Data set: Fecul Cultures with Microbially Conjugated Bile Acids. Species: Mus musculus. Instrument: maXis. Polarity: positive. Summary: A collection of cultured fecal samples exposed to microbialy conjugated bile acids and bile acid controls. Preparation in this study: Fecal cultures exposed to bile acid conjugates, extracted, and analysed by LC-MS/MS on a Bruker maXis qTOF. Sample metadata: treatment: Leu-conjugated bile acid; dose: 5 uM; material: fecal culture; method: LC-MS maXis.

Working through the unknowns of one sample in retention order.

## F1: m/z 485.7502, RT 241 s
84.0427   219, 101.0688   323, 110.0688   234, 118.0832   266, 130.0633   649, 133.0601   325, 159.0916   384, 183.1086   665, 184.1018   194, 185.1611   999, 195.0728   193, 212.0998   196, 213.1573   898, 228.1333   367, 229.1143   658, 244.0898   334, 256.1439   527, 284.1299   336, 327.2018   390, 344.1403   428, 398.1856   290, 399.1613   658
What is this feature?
Low-mass fragments fit 101.0688 C4H9N2O+.

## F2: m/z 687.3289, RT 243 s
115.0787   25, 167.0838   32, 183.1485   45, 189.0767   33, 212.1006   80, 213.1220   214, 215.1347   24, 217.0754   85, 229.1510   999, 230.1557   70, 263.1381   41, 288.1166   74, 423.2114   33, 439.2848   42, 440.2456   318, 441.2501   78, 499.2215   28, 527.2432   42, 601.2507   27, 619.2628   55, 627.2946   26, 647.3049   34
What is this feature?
Not annotated.

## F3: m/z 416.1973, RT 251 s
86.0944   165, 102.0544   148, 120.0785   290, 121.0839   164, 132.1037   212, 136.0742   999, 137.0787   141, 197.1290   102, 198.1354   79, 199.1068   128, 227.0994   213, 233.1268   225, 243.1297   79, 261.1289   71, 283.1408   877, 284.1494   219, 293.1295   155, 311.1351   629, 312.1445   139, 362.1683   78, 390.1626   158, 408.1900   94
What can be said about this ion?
Low-mass fragments fit 121.0839 C5H13O3+, 102.0544 C4H8NO2+, 86.0944 C5H12N+. Possible markers: 86.0944 (leucine or isoleucine immonium).

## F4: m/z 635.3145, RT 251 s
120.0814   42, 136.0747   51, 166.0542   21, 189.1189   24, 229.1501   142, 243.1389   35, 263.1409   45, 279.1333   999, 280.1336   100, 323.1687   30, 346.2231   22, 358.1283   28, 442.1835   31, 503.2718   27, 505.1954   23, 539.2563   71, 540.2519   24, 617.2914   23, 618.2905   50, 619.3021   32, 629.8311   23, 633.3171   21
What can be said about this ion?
Unknown.

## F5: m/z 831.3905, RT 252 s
120.0794   40, 136.0750   85 (C8H10NO+), 199.1073   46 (C9H15N2O3+), 227.1002   231, 228.0983   31, 229.1525   102, 243.1323   83, 244.1265   38, 261.1282   37, 283.1416   100 (C17H19N2O2+), 284.1444   33, 311.1378   198, 323.1783   38, 340.1804   72, 358.1940   999 (C16H28N3O6+), 359.1994   140, 474.1997   79, 475.1992   43, 491.1746   32, 521.2541   174, 522.2603   57, 831.3928   73 (precursor)
What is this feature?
[M+H]+ of C43H54N6O11; a weak lead is CC(C)CC(NC(=O)C(CCC(=O)O)NC(=O)C1CCCN1C(=O)C(Cc1ccc(O)cc1)NC(=O)C(Cc1ccccc1)NC(=O)C(N)Cc1ccc(O)cc1)C(=O)O or something close to it. Likely class: Polypeptides.
Possible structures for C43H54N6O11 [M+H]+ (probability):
CC(C)CC(NC(=O)C(CCC(=O)O)NC(=O)C1CCCN1C(=O)C(Cc1ccc(O)cc1)NC(=O)C(Cc1ccccc1)NC(=O)C(N)Cc1ccc(O)cc1)C(=O)O: 0.38
not listed: 0.62

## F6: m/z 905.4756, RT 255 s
217.1300   102, 227.1019   90, 245.1259   99, 247.1380   68, 296.1567   63, 316.1635   94 (C17H22N3O3+), 318.1758   119, 344.1808   999, 345.1846   160, 358.1938   43, 415.2347   60, 471.2220   53, 491.2490   85, 492.2564   37, 534.3071   71, 562.3054   143, 563.2990   45, 588.3007   756, 589.3013   308, 659.3378   158, 660.3304   70, 905.4755   303 (precursor)
Identity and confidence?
[M+H]+ of C46H64N8O11; a weak lead is CC(NC(=O)C(NC(=O)C(N)Cc1ccccc1)C(C)C)C(=O)N1CCCC1C(=O)NC(Cc1ccccc1)C(=O)N1CCCC1C(=O)NC(CCC(=O)O)C(=O)NC(C(=O)O)C(C)C or something close to it. Likely class: Carboxylic acids and derivatives.
Possible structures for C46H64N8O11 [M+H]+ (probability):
CC(NC(=O)C(NC(=O)C(N)Cc1ccccc1)C(C)C)C(=O)N1CCCC1C(=O)NC(Cc1ccccc1)C(=O)N1CCCC1C(=O)NC(CCC(=O)O)C(=O)NC(C(=O)O)C(C)C: 0.65
not listed: 0.35

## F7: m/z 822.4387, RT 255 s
116.0653   55, 136.0746   43 (C8H10NO+), 173.1269   74 (C8H17N2O2+), 201.1203   212, 217.1328   250 (C13H17N2O+), 218.1398   78, 229.1514   144, 244.1248   45, 245.1249   606, 246.1264   119, 261.1208   61 (C14H17N2O3+), 263.1361   110 (C14H19N2O3+), 300.1888   589, 301.1887   92 (C18H25N2O2+), 360.1879   999, 361.1922   240, 463.2545   114, 523.2499   187, 524.2500   62, 560.3062   49, 707.3704   103, 822.4390   77 (precursor)
Annotation?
Likely formula C42H59N7O10 ([M+H]+, ion C42H60N7O10+). Likely class: Carboxylic acids and derivatives.
Possible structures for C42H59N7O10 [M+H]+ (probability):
CC(C)CC(NC(=O)C(N)CO)C(=O)NC(C(=O)NC(Cc1ccc(O)cc1)C(=O)N1CCCC1C(=O)NC(Cc1ccccc1)C(=O)N1CCCC1C(=O)O)C(C)C (in silico): 0.11
CCC(C)C(NC(=O)C(N)CO)C(=O)NC(C(=O)NC(Cc1ccc(O)cc1)C(=O)N1CCCC1C(=O)NC(Cc1ccccc1)C(=O)N1CCCC1C(=O)O)C(C)C (in silico): 0.04
not listed: 0.85

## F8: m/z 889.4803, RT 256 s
120.0778   34, 217.1304   112 (C13H17N2O+), 229.1540   251, 230.1534   59 (C15H20NO+), 244.1267   38, 245.1284   101, 263.1366   95 (C14H19N2O3+), 279.1632   36, 286.1753   52, 360.1847   58, 365.2215   45, 383.2261   999, 384.2272   160, 385.2306   45, 399.1967   61, 604.3011   33, 627.3468   423, 628.3520   212, 629.3619   35, 661.3264   45, 790.4101   42 (C41H56N7O9+ (loss of C5H9NO)), 889.4842   282 (precursor)
What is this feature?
[M+H]+ of C46H64N8O10; a weak lead is CCC(C)C(NC(=O)C1CCCN1C(=O)CNC(=O)C1CCCN1C(=O)C(Cc1ccccc1)NC(=O)C1CCCN1C(=O)C(Cc1ccc(O)cc1)NC(=O)C(N)C(C)C)C(=O)O or something close to it. Likely class: Carboxylic acids and derivatives.
Possible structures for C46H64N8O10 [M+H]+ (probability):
CCC(C)C(NC(=O)C1CCCN1C(=O)CNC(=O)C1CCCN1C(=O)C(Cc1ccccc1)NC(=O)C1CCCN1C(=O)C(Cc1ccc(O)cc1)NC(=O)C(N)C(C)C)C(=O)O: 0.38
not listed: 0.62

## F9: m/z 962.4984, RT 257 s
217.1308   65 (C13H17N2O+), 227.1016   71, 245.1240   73, 268.1667   74 (C18H22NO+), 326.1675   192, 387.2334   57, 415.2297   80, 471.2180   94, 473.2357   57, 548.2673   890, 549.2709   255, 570.2867   116, 571.2892   50, 641.3239   66, 717.3507   62, 740.3909   272, 741.3981   120, 792.3866   715, 793.3884   327, 794.3975   90, 887.4529   81 (C46H63N8O10+ (loss of C2H5NO2)), 962.4901   999 (precursor)
Annotation?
Likely formula C48H67N9O12 ([M+H]+, ion C48H68N9O12+). Likely class: Carboxylic acids and derivatives.
Possible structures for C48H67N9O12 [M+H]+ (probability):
CC(NC(=O)C(N)C(C)C)C(=O)N1CCCC1C(=O)NC(Cc1ccccc1)C(=O)N1CCCC1C(=O)NC(CCC(=O)O)C(=O)NC(C(=O)NC(Cc1ccccc1)C(=O)NCC(=O)O)C(C)C (in silico): 0.14
not listed: 0.86

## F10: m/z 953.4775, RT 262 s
120.0811   37, 169.1294   50, 187.1109   62 (C13H15O+), 229.1487   56, 245.1113   999, 246.1154   57, 295.1389   129, 318.1801   70, 323.1747   43, 394.2124   236, 465.2518   179, 489.2356   808, 490.2327   269, 491.2323   55, 560.2667   167, 561.2625   115, 562.3093   87, 563.3129   66, 681.3721   38, 709.3655   79, 710.3873   63, 953.4830   297
Which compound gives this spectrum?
Best ion formula, uncertain: C50H65N8O11+.
Possible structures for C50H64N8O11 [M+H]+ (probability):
CC(NC(=O)C(NC(=O)C(Cc1ccccc1)NC(=O)C(N)Cc1ccccc1)C(C)C)C(=O)N1CCCC1C(=O)NC(Cc1ccccc1)C(=O)N1CCCC1C(=O)NC(CCC(=O)O)C(=O)O (in silico): 0.12
not listed: 0.88

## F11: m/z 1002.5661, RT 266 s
217.1284   73 (C8H17N4O3+), 229.1522   180, 245.1276   60, 286.1763   37, 376.2200   125, 383.2241   999, 384.2285   163, 399.2004   52, 408.1901   110, 474.2659   37, 530.2874   49, 592.3556   45, 593.3508   40, 620.3403   85, 621.3354   98, 627.3485   523, 628.3446   121, 640.3821   41, 774.4050   48, 790.4094   140, 791.4117   99, 1002.5564   593 (precursor)
Best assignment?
Likely formula C52H75N9O11 ([M+H]+, ion C52H76N9O11+).

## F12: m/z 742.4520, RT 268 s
127.0858   72 (C6H11N2O+), 155.0793   118 (C7H11N2O2+), 169.1318   420 (C9H17N2O+), 170.1333   64, 183.1447   132, 197.1248   120, 211.1445   279 (C16H19+), 217.1292   100, 229.1524   999, 230.1166   73, 230.1533   121, 302.1487   103, 310.2096   108 (C16H28N3O3+), 338.1331   332, 399.1963   69, 409.2063   426, 410.2035   115, 437.2061   452 (C25H29N2O5+), 438.2034   105 (C18H28N7O6+), 441.3059   67, 550.2975   154, 686.3981   129
Annotation?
Best ion formula, uncertain: C38H60N7O8+.

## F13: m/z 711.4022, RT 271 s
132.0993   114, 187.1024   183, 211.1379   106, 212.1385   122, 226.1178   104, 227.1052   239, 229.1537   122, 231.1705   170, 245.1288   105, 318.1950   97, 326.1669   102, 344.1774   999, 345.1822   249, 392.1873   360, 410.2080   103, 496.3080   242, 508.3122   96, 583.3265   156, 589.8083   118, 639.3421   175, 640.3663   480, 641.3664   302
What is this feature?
Unassigned.

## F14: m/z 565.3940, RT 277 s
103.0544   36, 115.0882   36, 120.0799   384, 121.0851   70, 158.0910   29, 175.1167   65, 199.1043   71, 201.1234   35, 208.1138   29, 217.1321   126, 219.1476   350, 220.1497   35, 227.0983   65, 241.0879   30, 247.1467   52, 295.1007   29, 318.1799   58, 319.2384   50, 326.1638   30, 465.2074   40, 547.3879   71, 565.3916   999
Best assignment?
Low-mass fragments fit 120.0799 C8H10N+. Possible markers: 120.0799 (phenylalanine immonium).

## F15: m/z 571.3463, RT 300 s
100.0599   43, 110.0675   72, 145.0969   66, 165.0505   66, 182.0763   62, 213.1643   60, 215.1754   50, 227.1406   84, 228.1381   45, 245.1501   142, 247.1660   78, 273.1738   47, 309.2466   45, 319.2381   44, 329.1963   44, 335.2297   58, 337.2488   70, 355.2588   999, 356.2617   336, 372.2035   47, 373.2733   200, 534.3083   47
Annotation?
Likely formula C30H50O10 ([M+H]+, ion C30H51O10+). Some main peaks are unassigned, so the spectrum may be mixed.

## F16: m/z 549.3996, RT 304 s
107.0840   28 (C8H11+), 109.0959   24, 113.0666   20, 115.0801   21, 135.0033   29 (C2H3N2O5+), 143.1105   20, 158.0920   126 (C6H12N3O2+), 161.1351   23, 175.1180   91 (C6H15N4O2+), 185.1416   24, 215.1773   37 (C16H23+), 231.1702   25, 239.1817   23, 240.1363   21 (C16H18NO+), 275.2033   25 (C12H27N4O3+), 312.9869   23, 339.2689   32, 454.3250   20, 471.7298   26, 496.3492   22 (C30H46N3O3+ (loss of 2 H2O + NH3)), 531.3914   71, 549.3994   999 (precursor)
Annotation?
[M+H]+ of C30H52N4O5; probably Arg-UDCA, CC(CCC(=O)NC(CCCNC(=N)N)C(=O)O)C1CCC2C3C(O)CC4CC(O)CCC4(C)C3CCC12C or a near isomer. Likely class: Steroids and steroid derivatives.
Possible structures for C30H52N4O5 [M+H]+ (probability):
Arg-UDCA, CC(CCC(=O)NC(CCCNC(=N)N)C(=O)O)C1CCC2C3C(O)CC4CC(O)CCC4(C)C3CCC12C: 0.22
Arg-DCA, CC(CCC(=O)NC(CCCNC(=N)N)C(=O)O)C1CCC2C3CCC4CC(O)CCC4(C)C3CC(O)C12C: 0.15
not listed: 0.63

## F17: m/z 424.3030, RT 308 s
143.0835   138 (C11H11+), 145.1001   150 (C11H13+), 159.1151   125 (C12H15+), 183.1146   132 (C14H15+), 185.1311   129 (C14H17+), 197.1300   136 (C15H17+), 199.1456   155 (C15H19+), 209.1310   207 (C16H17+), 225.1626   184 (C17H21+), 227.1416   239 (C16H19O+), 235.1465   273, 245.1521   320, 253.1566   216, 271.1688   315, 297.1820   155, 311.1995   120 (C21H27O2+), 317.2273   299 (C17H33O5+), 335.2357   625 (C24H31O+ (loss of H11NO4)), 336.2384   154, 353.2464   999 (C24H33O2+ (loss of H9NO3)), 354.2515   241, 371.2584   288
Annotation?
Tentatively 7-Ketodeoxycholic acid, CC(CCC(=O)O)C1CCC2C3C(=O)CC4CC(O)CCC4(C)C3CC(O)C12C (C24H38O5, [M+NH4]+). Likely class: Steroids and steroid derivatives.
Possible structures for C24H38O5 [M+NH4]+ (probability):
7-Ketodeoxycholic acid, CC(CCC(=O)O)C1CCC2C3C(=O)CC4CC(O)CCC4(C)C3CC(O)C12C: 0.65
not listed: 0.35

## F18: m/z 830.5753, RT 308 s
245.1507   37, 271.1666   81 (C18H23O2+), 335.2347   167 (C24H31O+), 336.2375   45, 353.2449   968 (C24H33O2+), 354.2490   258, 355.2506   27, 371.2560   416 (C24H35O3+), 372.2609   113, 389.2664   999 (C24H37O4+), 390.2698   241, 391.2722   37, 407.2766   161 (C24H39O5+), 408.2798   33, 424.3027   689 (C24H42NO5+), 425.3057   160, 426.2515   27, 426.3091   30, 429.2600   210 (C26H37O5+), 447.2726   63, 813.5510   33
Identity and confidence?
[2M+NH4]+ of C24H38O5, probably 3-alpha-7-beta-12-keto, CC(CCC(=O)O)C1CCC2C3C(O)CC4CC(O)CCC4(C)C3CC(=O)C12C. Likely class: Steroids and steroid derivatives. This ion alone may not settle the call.

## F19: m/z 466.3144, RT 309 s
95.0835   100 (C7H11+), 147.1085   106, 157.0975   135, 183.1185   194, 185.1288   197, 197.1312   107 (C15H17+), 225.1633   103 (C17H21+), 227.1362   191, 235.1438   221 (C18H19+), 241.1598   111, 245.1520   372 (C16H21O2+), 253.1557   226 (C18H21O+), 271.1656   360, 285.1795   129, 297.1841   207, 317.2229   197 (C24H29+), 335.2373   389 (C17H35O6+), 353.2445   999 (C24H33O2+), 354.2429   102 (C23H32NO2+), 371.2538   350 (C24H35O3+ (loss of C2H9NO3)), 427.2060   109, 445.2332   126
Identity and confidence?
Likely formula C26H40O6 ([M+NH4]+, ion C26H44NO6+).

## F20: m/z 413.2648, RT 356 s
109.0971   111, 123.1198   46, 131.0726   58, 167.1104   58, 191.1386   38 (C11H20NaO+), 201.1554   68, 207.0623   88, 413.2641   999 (precursor)
Which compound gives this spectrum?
Best ion formula, uncertain: C24H38NaO4+.
Possible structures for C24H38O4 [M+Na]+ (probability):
antroquinonol, COC1=C(OC)C(O)C(CC=C(C)CCC=C(C)CCC=C(C)C)C(C)C1=O: 0.31
not listed: 0.69

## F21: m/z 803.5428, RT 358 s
123.0446   71, 130.1057   55, 151.0699   46, 173.0604   51, 181.0806   129 (C8H14NaO3+), 184.0705   65, 195.1079   74, 255.1173   54 (C11H20NaO5+), 266.0668   60, 337.1556   58, 374.2609   57, 377.1821   49, 391.2844   81 (C24H39O4+), 392.2906   90, 410.1871   54, 411.2084   71, 413.2625   999, 414.2650   428, 443.2000   49, 550.9496   54, 715.3801   60, 787.3685   60
Which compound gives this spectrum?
Best ion formula, uncertain: C48H76NaO8+.

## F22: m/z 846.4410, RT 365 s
119.0838   564 (C9H11+), 120.0879   134, 133.0588   68, 135.0803   352 (C9H11O+), 136.0768   53, 147.0664   136, 186.0733   59 (C8H12NO4+), 209.0760   43, 281.1379   206, 282.1328   82 (C14H20NO5+), 295.1263   60, 299.1138   44, 300.2697   43, 408.2389   52, 415.2097   999, 416.2095   248 (C16H34NO11+), 417.2221   59 (C24H33O6+), 426.9645   44, 432.2383   65, 433.2153   43, 437.1873   423 (C33H25O+), 438.2026   94 (C29H28NO3+)
Identity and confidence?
Best ion formula, uncertain: C48H64NO12+. This ion alone may not settle the call.
